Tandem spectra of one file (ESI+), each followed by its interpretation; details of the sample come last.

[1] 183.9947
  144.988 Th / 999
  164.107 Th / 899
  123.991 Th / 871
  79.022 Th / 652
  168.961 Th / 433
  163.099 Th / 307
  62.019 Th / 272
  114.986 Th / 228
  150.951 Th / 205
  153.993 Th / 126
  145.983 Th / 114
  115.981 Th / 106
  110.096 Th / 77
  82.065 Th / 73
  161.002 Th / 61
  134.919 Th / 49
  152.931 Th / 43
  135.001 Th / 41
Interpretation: Reads as inorganic or metal-containing ion. Confidence 0.80.

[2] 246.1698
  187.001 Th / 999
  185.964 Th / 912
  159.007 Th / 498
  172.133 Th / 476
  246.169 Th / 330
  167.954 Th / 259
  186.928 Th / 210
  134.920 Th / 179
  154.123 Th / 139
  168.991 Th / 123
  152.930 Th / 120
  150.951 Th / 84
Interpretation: Low-mass fragments fit 172.133 C9H18NO2+, 154.123 C9H16NO+.

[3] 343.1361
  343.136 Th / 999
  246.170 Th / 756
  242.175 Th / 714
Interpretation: The ion is C14H24NaO8+. Another ion of the same compound would help confirm this. Much of the strong signal is not assigned to this ion.
